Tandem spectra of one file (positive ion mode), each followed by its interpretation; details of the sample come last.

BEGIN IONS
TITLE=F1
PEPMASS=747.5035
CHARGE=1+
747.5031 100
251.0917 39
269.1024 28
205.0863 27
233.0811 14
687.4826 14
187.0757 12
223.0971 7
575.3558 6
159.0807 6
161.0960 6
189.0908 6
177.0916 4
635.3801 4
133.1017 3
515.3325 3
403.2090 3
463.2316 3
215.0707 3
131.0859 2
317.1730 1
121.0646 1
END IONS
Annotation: Mass differences fit C2H4O2 to 687.4826. Fragments with one fitting formula: 133.1017 C10H13+. Formula candidates: C41H72NaO10+ (93% of fragment height). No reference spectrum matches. It comes off at 392 s.

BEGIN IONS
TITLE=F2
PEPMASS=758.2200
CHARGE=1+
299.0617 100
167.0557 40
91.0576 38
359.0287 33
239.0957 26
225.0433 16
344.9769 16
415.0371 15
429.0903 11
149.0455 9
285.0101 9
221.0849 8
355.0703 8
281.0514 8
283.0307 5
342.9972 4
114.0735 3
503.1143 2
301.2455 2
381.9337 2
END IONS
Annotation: Likely siloxane background ion. It comes off at 392 s.

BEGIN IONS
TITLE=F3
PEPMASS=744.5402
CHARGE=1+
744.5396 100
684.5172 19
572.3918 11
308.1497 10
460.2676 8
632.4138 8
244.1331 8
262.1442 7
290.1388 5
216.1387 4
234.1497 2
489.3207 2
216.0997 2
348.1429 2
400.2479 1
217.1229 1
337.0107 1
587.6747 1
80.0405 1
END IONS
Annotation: Formula candidates: C42H75NNaO8+ (94% of fragment height). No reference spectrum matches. It comes off at 395 s.

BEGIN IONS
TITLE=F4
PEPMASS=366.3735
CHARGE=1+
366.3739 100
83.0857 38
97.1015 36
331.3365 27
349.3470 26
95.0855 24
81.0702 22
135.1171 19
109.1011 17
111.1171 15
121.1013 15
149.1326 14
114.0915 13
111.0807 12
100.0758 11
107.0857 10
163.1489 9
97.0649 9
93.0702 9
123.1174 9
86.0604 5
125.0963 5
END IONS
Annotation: Mass differences fit NH3 to 349.3470, H2O + NH3 to 331.3365. Ion C24H48NO+, likely [M+H]+ of C24H47NO; structure open. It comes off at 395 s.

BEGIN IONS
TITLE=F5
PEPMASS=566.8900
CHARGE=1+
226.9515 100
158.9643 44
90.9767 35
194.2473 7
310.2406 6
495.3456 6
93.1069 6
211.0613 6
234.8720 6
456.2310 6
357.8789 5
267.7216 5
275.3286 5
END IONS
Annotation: Likely inorganic or metal-containing ion. It comes off at 397 s.

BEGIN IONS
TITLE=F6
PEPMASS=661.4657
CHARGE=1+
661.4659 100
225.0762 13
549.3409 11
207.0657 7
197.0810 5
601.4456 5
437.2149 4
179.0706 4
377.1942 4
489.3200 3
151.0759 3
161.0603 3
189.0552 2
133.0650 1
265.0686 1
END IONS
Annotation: Mass differences fit C2H4O2 to 601.4456. Fragments with one fitting formula: 151.0759 C9H11O2+. Formula candidates: C37H66NaO8+ (100% of fragment height). If right, neutral C37H66O8, [M+Na]+. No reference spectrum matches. It comes off at 398 s.

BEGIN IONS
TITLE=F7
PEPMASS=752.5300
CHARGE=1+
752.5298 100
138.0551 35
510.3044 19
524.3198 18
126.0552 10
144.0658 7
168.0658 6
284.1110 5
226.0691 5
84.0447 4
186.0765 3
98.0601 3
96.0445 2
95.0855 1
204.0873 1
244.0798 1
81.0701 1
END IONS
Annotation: Ion formula probably C40H75NNaO10+. This ion alone may not settle the call. It comes off at 399 s.

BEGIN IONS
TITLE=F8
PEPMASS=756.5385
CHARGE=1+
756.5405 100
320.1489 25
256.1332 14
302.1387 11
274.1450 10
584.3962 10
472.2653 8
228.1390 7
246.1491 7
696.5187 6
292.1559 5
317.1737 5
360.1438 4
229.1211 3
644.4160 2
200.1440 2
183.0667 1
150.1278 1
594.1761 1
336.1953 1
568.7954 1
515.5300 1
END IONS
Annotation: Mass differences fit C2H4O2 to 696.5187. Fragments with one fitting formula: 150.1278 C10H16N+. No formula scored well. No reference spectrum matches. It comes off at 399 s.

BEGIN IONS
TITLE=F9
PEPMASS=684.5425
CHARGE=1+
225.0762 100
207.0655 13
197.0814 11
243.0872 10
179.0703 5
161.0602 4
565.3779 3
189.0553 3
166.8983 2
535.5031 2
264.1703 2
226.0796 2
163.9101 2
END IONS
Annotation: Ion C39H74NO8+, likely [M+NH4]+ of C39H70O8; structure open. It comes off at 399 s.

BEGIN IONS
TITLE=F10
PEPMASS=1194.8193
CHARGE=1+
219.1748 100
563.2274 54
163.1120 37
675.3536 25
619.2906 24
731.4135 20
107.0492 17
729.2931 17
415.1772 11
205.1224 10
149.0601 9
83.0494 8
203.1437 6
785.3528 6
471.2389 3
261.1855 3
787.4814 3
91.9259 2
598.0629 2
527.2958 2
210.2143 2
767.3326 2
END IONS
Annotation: [M+NH4]+ of C73H108O12, probably Antioxidant 1010, CC(C)(C)c1cc(CCC(=O)OCC(COC(=O)CCc2cc(C(C)(C)C)c(O)c(C(C)(C)C)c2)(COC(=O)CCc2cc(C(C)(C)C)c(O)c(C(C)(C)C)c2)COC(=O)CCc2cc(C(C)(C)C)c(O)c(C(C)(C)C)c2)cc(C(C)(C)C)c1O. It comes off at 400 s.
Candidates for C73H108O12 [M+NH4]+, with the chance of each: 0.85 Antioxidant 1010, CC(C)(C)c1cc(CCC(=O)OCC(COC(=O)CCc2cc(C(C)(C)C)c(O)c(C(C)(C)C)c2)(COC(=O)CCc2cc(C(C)(C)C)c(O)c(C(C)(C)C)c2)COC(=O)CCc2cc(C(C)(C)C)c(O)c(C(C)(C)C)c2)cc(C(C)(C)C)c1O | 0.15 none of these

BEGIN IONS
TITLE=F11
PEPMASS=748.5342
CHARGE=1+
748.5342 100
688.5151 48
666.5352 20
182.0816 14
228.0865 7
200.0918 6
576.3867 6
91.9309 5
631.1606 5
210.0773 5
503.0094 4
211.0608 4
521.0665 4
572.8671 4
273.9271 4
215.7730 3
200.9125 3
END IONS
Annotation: Ion formula probably C41H75NNaO9+. It comes off at 406 s.

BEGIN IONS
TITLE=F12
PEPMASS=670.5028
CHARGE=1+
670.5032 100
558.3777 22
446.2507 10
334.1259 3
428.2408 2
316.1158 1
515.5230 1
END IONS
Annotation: Formula candidates: C34H73NO9P+ (94% of fragment height). If right, neutral C34H72NO9P, [M+H]+. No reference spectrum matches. It comes off at 409 s.

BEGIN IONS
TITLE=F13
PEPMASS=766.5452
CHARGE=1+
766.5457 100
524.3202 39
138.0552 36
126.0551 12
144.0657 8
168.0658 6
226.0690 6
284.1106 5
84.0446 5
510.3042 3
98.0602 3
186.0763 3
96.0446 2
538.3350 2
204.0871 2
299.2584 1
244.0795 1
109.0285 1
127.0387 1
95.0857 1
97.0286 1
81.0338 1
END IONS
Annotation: Fragments with one fitting formula: 168.0658 C8H10NO3+, 144.0657 C6H10NO3+, 138.0552 C7H8NO2+, 126.0551 C6H8NO2+, 98.0602 C5H8NO+, 96.0446 C5H6NO+, 84.0446 C4H6NO+. No formula scored well. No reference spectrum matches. It comes off at 414 s.

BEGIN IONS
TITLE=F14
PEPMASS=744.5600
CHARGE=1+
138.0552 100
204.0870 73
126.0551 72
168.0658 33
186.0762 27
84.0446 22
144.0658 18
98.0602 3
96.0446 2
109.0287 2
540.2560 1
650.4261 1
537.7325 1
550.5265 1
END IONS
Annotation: Fragments with one fitting formula: 168.0658 C8H10NO3+, 144.0658 C6H10NO3+, 138.0552 C7H8NO2+, 126.0551 C6H8NO2+, 84.0446 C4H6NO+. Formula candidates: C39H79NNaO10+ (91% of fragment height). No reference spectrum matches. It comes off at 414 s.

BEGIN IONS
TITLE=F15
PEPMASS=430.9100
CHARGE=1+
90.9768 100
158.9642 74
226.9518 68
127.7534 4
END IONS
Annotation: Likely inorganic or metal-containing ion. It comes off at 415 s.

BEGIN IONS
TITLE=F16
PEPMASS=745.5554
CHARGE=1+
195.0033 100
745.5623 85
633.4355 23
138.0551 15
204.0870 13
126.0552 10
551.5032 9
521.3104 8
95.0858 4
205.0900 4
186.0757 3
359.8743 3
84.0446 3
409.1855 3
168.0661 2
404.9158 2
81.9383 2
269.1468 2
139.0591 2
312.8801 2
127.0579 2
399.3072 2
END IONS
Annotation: Fragments with one fitting formula: 138.0551 C7H8NO2+, 126.0552 C6H8NO2+. No formula scored well. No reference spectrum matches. It comes off at 419 s.

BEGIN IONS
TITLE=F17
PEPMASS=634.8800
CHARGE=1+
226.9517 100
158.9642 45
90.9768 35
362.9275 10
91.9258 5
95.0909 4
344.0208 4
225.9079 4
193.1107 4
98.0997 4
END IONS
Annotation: Likely inorganic or metal-containing ion. It comes off at 421 s.

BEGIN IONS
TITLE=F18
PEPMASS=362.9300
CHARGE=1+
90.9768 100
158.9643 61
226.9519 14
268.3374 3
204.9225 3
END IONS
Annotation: Reads as salt cluster ion (C2H9O10SNa6+). It comes off at 423 s.

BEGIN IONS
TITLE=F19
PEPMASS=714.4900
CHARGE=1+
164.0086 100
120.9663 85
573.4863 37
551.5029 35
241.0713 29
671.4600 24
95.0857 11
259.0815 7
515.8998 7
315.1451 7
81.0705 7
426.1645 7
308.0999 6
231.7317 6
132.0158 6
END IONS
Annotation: Fragments with one fitting formula: 95.0857 C7H11+, 81.0705 C6H9+. No formula scored well. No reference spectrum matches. It comes off at 433 s.

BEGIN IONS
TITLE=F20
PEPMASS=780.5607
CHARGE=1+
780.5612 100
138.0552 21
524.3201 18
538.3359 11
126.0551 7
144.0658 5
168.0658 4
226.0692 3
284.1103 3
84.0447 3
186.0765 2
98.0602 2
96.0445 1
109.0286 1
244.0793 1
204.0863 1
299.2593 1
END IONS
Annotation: Fragments with one fitting formula: 168.0658 C8H10NO3+, 144.0658 C6H10NO3+, 138.0552 C7H8NO2+, 126.0551 C6H8NO2+, 98.0602 C5H8NO+, 96.0445 C5H6NO+, 84.0447 C4H6NO+. No formula scored well. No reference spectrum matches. It comes off at 434 s.

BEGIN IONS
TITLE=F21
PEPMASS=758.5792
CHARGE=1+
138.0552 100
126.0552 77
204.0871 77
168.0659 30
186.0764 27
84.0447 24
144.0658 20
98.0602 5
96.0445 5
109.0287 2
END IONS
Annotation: Fragments with one fitting formula: 168.0659 C8H10NO3+, 144.0658 C6H10NO3+, 138.0552 C7H8NO2+, 126.0552 C6H8NO2+, 98.0602 C5H8NO+, 84.0447 C4H6NO+. No formula scored well. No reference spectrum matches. It comes off at 434 s.

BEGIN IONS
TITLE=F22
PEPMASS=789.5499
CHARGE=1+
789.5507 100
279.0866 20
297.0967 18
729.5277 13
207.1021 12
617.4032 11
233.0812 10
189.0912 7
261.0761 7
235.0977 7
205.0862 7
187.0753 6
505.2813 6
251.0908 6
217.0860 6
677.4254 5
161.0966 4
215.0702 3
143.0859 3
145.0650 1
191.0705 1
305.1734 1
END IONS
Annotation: Mass differences fit C2H4O2 to 729.5277. Ion formula probably C44H78NaO10+. It comes off at 435 s.

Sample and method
Source: Bacillus subtilis
MS platform: Q Exactive
Study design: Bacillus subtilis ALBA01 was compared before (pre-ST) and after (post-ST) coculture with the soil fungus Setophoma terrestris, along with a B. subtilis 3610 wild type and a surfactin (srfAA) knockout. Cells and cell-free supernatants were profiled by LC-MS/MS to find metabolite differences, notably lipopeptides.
Preparation in this study: Cultures in LB at 30 C for 18 h; cells quenched in cold methanol, sonicated, dried, resuspended in 50% methanol with 1% formic acid; C18 Kinetex column, Q-Exactive positive DDA, resolution 17,500.
Medium: LB
Data set: Bacilus subtilis fungus interaction II
